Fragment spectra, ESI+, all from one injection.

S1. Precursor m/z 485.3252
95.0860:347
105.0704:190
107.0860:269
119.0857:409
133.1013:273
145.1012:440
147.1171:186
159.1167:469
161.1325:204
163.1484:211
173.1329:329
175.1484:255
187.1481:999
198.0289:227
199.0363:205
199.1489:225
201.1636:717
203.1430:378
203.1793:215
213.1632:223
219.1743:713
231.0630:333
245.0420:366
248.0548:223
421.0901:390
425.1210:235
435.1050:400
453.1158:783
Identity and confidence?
C30H45O5+; most likely C30H44O5 as [M+H]+. No structure assigned. RT = 4.1 min

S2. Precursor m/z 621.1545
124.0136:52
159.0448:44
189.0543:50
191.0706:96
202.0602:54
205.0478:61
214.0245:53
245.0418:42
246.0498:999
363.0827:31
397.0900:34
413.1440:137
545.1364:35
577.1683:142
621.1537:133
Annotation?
Likely Sulfadimethoxine, COc1cc(NS(=O)(=O)c2ccc(N)cc2)nc(OC)n1 (C12H14N4O4S, [2M+H]+). Class: Benzene and substituted derivatives. Another ion of the same compound would help confirm this. RT = 4.1 min

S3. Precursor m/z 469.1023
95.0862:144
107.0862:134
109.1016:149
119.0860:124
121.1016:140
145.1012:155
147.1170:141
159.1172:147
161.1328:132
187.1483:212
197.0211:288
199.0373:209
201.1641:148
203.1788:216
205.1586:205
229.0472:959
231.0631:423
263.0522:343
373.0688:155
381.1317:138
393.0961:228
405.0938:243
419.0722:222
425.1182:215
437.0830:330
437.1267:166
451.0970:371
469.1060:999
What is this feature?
Small ions: 159.1172 C12H15+, 147.1170 C11H15+, 145.1012 C11H13+, 109.1016 C8H13+, 95.0862 C7H11+. RT = 4.1 min

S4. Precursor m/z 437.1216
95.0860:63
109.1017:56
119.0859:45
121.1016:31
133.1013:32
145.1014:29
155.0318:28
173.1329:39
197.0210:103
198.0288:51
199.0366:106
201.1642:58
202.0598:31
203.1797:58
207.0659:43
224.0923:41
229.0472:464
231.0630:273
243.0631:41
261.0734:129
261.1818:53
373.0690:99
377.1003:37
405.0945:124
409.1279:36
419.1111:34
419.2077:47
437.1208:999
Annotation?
C22H22NaO8+; most likely C22H22O8 as [M+Na]+. No structure assigned. A better scan would help confirm this. RT = 4.2 min

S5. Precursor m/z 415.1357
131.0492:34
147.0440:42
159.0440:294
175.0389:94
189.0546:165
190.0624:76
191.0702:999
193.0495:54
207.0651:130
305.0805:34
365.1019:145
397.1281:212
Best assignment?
C20H24NaO8+; most likely C20H24O8 as [M+Na]+. No structure assigned. Another ion of the same compound would help confirm this. RT = 4.2 min

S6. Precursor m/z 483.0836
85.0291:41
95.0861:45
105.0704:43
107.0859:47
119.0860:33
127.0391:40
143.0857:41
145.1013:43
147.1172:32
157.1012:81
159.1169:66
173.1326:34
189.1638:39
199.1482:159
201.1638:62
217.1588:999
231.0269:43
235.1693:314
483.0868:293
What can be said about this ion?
Small ions: 159.1169 C12H15+, 157.1012 C12H13+. RT = 4.2 min

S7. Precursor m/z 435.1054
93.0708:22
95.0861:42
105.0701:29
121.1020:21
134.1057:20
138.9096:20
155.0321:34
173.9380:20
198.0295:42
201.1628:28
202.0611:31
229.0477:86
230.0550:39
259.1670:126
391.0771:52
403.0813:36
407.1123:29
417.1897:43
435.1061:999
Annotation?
Best ion formula, uncertain: C22H20NaO8+. RT = 4.3 min

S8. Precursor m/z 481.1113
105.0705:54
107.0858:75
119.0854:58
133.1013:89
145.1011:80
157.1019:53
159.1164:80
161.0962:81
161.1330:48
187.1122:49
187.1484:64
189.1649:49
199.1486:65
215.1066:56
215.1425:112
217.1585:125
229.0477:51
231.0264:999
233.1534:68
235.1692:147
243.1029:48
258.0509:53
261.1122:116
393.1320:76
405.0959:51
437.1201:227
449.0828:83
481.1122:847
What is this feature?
C23H22NaO10+; most likely C23H22O10 as [M+Na]+. No structure assigned. A better scan would help confirm this. RT = 4.3 min

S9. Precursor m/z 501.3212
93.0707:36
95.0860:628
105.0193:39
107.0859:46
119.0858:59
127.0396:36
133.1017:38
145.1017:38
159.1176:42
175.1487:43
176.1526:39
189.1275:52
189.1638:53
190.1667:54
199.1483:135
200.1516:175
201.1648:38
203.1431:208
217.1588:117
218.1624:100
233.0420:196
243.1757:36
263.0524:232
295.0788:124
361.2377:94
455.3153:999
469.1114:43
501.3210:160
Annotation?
C30H45O6+; most likely C30H44O6 as [M+H]+. No structure assigned. RT = 4.3 min

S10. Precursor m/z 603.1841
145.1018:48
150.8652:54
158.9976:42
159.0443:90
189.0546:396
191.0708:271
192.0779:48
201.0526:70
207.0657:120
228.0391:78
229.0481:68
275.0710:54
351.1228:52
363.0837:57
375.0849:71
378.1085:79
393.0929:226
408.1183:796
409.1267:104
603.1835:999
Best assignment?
C31H32NaO11+; most likely C31H32O11 as [M+Na]+. No structure assigned. Class: 2-arylbenzofuran flavonoids. A better scan would help confirm this. RT = 4.3 min.
Possible structures for C31H32O11 [M+Na]+ (probability): 13% COc1cc(C(=O)C(CO)Oc2c(OC)cc(C3Oc4c(OC)cc(C=CC=O)cc4C3CO)cc2OC)ccc1O (in silico) | 87% not listed

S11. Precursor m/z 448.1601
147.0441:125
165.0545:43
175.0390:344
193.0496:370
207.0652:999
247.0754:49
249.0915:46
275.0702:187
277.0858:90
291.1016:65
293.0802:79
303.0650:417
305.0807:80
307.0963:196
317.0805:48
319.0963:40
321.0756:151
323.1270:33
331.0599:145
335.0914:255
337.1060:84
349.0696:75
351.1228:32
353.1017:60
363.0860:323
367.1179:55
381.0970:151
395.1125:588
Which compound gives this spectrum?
Best ion formula, uncertain: C22H26NO9+. Another ion of the same compound would help confirm this. RT = 4.3 min

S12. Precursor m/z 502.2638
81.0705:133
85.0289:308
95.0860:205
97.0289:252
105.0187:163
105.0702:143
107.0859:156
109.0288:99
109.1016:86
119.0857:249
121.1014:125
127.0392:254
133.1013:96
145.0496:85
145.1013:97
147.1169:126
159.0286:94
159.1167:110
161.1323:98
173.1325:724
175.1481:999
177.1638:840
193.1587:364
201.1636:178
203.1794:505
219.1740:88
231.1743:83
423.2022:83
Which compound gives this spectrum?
Best ion formula, uncertain: C24H40NO10+. RT = 4.5 min

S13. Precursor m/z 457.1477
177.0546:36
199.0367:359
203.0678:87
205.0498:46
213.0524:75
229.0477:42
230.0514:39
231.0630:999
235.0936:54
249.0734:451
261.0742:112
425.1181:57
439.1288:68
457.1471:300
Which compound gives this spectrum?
C22H26NaO9+; most likely C22H26O9 as [M+Na]+. No structure assigned. RT = 4.5 min

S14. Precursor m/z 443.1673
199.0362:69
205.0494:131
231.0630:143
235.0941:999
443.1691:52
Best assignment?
Best ion formula, uncertain: C22H28NaO8+. Another ion of the same compound would help confirm this. RT = 4.8 min

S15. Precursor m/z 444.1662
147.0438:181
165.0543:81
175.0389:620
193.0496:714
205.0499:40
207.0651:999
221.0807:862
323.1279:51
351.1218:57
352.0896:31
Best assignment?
Best ion formula, uncertain: C23H26NO8+. Another ion of the same compound would help confirm this. RT = 5.0 min

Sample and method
Organism or sample type: Stachytarpheta cayennensis
MS platform: Q Exactive
Preparation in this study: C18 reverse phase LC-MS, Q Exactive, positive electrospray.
Extract: methanol-water (4:1)
Latitude and longitude as deposited: 21.63 N, 158.04 W
Material: plant
Method: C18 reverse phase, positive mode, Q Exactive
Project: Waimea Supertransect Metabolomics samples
